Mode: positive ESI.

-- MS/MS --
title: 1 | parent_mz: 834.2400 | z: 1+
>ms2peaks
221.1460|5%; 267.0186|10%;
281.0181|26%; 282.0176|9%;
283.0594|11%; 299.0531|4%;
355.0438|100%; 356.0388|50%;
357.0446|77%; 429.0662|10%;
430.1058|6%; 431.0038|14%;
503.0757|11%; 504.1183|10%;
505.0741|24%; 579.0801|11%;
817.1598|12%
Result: Reads as siloxane background ion. This scan alone may not settle the call. Retention time: 23.4 min.

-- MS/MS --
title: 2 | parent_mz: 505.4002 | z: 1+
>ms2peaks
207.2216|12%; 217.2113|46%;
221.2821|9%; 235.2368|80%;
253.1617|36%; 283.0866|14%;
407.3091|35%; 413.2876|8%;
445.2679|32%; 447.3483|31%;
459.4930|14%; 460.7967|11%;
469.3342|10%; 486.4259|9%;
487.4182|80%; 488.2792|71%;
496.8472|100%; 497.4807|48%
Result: Tentative composition C30H53N2O4+. This scan alone may not settle the call. Retention time: 23.1 min.

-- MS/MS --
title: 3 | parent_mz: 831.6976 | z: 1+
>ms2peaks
125.0002|4% "C2H6O4P+"; 184.0738|100% "C5H15NO4P+"
Result: C47H96N2O7P+; most likely C47H95N2O7P as [M+H]+. No structure assigned. Retention time: 22.4 min.

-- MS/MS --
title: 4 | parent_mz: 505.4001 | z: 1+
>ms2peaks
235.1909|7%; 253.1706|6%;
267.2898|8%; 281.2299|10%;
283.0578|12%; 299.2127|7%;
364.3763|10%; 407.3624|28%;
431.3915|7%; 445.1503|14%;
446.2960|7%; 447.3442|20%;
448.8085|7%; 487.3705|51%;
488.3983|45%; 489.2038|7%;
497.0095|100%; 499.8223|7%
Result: Tentative composition C30H53N2O4+. This scan alone may not settle the call. Retention time: 22.4 min.

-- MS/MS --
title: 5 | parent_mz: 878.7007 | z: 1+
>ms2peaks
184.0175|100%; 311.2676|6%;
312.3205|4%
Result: Tentative composition C52H97NO7P+. This scan alone may not settle the call. Retention time: 23.8 min.

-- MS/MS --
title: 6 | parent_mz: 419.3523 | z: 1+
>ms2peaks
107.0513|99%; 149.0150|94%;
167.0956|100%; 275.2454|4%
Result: Tentative composition C27H47O3+. This scan alone may not settle the call. Much of the strong signal is not assigned to this ion. Retention time: 23.2 min.

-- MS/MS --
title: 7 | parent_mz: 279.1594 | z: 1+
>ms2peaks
149.0237|100% "C8H5O3+"
Result: C16H23O4+; most likely C16H22O4 as [M+H]+. No structure assigned. Class: Benzene and substituted derivatives. Retention time: 23.4 min.
Ranked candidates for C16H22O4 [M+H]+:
Dibutyl phthalate, CCCCOC(=O)c1ccccc1C(=O)OCCCC (0.30)
Octyl hydrogen phthalate, CCCCCCCCOC(=O)c1ccccc1C(=O)O (0.07)
Diisobutyl phthalate, CC(C)COC(=O)c1ccccc1C(=O)OCC(C)C (0.07)
something else (0.56)

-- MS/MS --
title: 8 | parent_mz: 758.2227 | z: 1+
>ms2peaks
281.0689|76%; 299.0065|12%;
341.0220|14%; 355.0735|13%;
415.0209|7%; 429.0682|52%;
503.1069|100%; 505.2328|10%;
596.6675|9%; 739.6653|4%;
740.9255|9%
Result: Reads as siloxane background ion. This scan alone may not settle the call. Retention time: 22.8 min.

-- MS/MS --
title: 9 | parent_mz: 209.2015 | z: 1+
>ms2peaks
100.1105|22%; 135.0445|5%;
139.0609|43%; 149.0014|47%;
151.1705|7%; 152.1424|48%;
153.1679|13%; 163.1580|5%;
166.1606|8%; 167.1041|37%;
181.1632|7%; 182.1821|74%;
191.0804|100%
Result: Ion formula C13H25N2+; adduct and structure open. This scan alone may not settle the call. Retention time: 22.2 min.

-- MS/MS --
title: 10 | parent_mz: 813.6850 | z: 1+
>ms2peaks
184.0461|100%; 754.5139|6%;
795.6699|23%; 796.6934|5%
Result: Ion formula C47H94N2O6P+; adduct and structure open. This scan alone may not settle the call. Retention time: 22.9 min.

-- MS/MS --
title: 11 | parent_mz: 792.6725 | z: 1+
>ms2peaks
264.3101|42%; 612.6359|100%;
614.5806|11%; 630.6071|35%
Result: Tentative composition C48H90NO7+. This scan alone may not settle the call. Retention time: 23.3 min.

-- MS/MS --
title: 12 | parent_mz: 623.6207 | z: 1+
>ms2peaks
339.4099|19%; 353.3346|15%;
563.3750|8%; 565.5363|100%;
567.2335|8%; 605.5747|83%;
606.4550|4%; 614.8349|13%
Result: Reads as inorganic or metal-containing ion. This scan alone may not settle the call. Retention time: 22.7 min.

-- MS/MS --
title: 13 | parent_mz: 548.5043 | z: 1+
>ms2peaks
107.0492|100% "C7H7O+"; 149.0601|77% "C9H9O2+";
163.1122|13% "C11H15O+"; 167.0707|10% "C9H11O3+";
205.1223|4% "C13H17O2+"
Result: Likely Irganox 1076, CCCCCCCCCCCCCCCCCCOC(=O)CCc1cc(C(C)(C)C)c(O)c(C(C)(C)C)c1 or a close isomer (C35H62O3, [M+NH4]+). Class: Fatty Acyls. Retention time: 23.2 min.
Ranked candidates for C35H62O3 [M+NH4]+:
Irganox 1076, CCCCCCCCCCCCCCCCCCOC(=O)CCc1cc(C(C)(C)C)c(O)c(C(C)(C)C)c1 (0.82)
something else (0.18)

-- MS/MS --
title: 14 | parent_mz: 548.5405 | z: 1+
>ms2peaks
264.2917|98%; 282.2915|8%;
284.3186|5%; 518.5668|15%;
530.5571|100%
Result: Ion formula C36H70NO2+; adduct and structure open. This scan alone may not settle the call. Much of the strong signal is not assigned to this ion. Retention time: 22.3 min.

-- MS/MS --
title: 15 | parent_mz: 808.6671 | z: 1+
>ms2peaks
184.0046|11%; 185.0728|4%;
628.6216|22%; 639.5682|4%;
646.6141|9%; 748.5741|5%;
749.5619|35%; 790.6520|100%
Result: Tentative composition C48H90NO8+. This scan alone may not settle the call. Retention time: 22.4 min.

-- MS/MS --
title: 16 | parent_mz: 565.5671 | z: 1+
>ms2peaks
281.2962|27% "C18H37N2+"; 282.2800|95% "C18H36NO+";
299.3067|45% "C18H39N2O+"; 309.3275|27% "C20H41N2+";
310.3112|100% "C20H40NO+"; 327.3380|44% "C20H43N2O+";
565.5685|4% "C36H73N2O2+ (precursor)"
Result: Likely N-[2-(hexadecanoylamino)ethyl]octadecanamide, CCCCCCCCCCCCCCCCCC(=O)NCCNC(=O)CCCCCCCCCCCCCCC or a close isomer (C36H72N2O2, [M+H]+). Class: Fatty Acyls. Retention time: 22.7 min.
Ranked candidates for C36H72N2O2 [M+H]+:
N-[2-(hexadecanoylamino)ethyl]octadecanamide, CCCCCCCCCCCCCCCCCC(=O)NCCNC(=O)CCCCCCCCCCCCCCC (0.73)
something else (0.27)

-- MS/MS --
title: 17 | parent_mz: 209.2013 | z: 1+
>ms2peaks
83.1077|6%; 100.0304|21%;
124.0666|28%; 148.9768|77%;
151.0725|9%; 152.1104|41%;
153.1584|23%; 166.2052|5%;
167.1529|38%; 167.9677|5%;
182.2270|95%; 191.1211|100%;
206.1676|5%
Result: Ion formula C13H25N2+; adduct and structure open. This scan alone may not settle the call. Retention time: 22.9 min.

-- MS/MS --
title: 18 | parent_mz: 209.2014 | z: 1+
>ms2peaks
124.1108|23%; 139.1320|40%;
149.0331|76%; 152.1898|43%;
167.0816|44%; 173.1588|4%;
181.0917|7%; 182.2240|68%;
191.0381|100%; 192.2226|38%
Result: Ion formula C13H25N2+; adduct and structure open. This scan alone may not settle the call. Retention time: 23.9 min.

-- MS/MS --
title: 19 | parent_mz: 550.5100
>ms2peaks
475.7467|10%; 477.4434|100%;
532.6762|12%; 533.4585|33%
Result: Tentative composition C35H66NO3+. What was isolated is the M+2 isotope of that ion. Retention time: 23.3 min.

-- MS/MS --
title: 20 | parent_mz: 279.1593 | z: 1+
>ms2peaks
149.0237|100% "C8H5O3+"; 279.1581|5% "C16H23O4+ (precursor)"
Result: C16H23O4+; most likely C16H22O4 as [M+H]+. No structure assigned. Class: Benzene and substituted derivatives. Retention time: 22.6 min.
Ranked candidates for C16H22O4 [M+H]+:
Diisobutyl phthalate, CC(C)COC(=O)c1ccccc1C(=O)OCC(C)C (0.30)
Dibutyl phthalate, CCCCOC(=O)c1ccccc1C(=O)OCCCC (0.07)
Octyl hydrogen phthalate, CCCCCCCCOC(=O)c1ccccc1C(=O)O (0.06)
something else (0.57)

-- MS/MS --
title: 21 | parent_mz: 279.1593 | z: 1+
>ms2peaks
149.0237|100% "C8H5O3+"
Result: C16H23O4+; most likely C16H22O4 as [M+H]+. No structure assigned. Class: Benzene and substituted derivatives. Retention time: 22.2 min.
Ranked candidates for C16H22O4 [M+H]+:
Octyl hydrogen phthalate, CCCCCCCCOC(=O)c1ccccc1C(=O)O (0.28)
Dibutyl phthalate, CCCCOC(=O)c1ccccc1C(=O)OCCCC (0.07)
Diisobutyl phthalate, CC(C)COC(=O)c1ccccc1C(=O)OCC(C)C (0.07)
something else (0.58)

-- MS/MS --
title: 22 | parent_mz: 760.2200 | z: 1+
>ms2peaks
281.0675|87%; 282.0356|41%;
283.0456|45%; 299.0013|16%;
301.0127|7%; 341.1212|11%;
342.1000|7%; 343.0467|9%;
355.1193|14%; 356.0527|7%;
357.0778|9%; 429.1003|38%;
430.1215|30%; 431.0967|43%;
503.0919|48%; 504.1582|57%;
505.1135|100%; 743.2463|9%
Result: Reads as siloxane background ion. This scan alone may not settle the call. Retention time: 22.6 min.

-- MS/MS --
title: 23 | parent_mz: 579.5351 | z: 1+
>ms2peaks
95.0856|35% "C7H11+"; 96.0889|2%;
97.1012|14% "C7H13+"; 109.1014|26% "C8H13+";
110.1047|2%; 111.1170|8% "C8H15+";
123.1172|16% "C9H15+"; 125.1328|3% "C9H17+";
137.1330|9% "C10H17+"; 151.1486|4% "C11H19+";
165.1643|2% "C12H21+"; 221.2270|2% "C16H29+";
239.2377|13% "C16H31O+"; 240.2413|2%;
249.2587|3% "C18H33+"; 267.2692|8% "C18H35O+";
579.5370|100% "C37H71O4+ (precursor)"
Result: Tentative composition C37H71O4+. Retention time: 24.0 min.

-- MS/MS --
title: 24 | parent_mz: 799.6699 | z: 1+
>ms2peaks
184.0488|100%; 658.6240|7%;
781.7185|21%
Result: Tentative composition C46H92N2O6P+. This scan alone may not settle the call. Retention time: 22.8 min.

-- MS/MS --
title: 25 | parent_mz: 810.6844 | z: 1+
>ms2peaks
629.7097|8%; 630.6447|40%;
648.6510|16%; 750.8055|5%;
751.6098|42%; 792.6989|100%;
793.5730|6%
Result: Tentative composition C48H92NO8+. This scan alone may not settle the call. Much of the strong signal is not assigned to this ion. Retention time: 23.3 min.

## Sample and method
Organism or sample type: Homo sapiens
Instrument: LTQ Velos ETD
Study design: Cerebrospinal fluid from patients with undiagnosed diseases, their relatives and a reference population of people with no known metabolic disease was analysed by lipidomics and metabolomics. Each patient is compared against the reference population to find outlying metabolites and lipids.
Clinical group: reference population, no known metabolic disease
Material: cerebrospinal fluid
Method: LC-MS/MS lipidomics, positive mode
Study: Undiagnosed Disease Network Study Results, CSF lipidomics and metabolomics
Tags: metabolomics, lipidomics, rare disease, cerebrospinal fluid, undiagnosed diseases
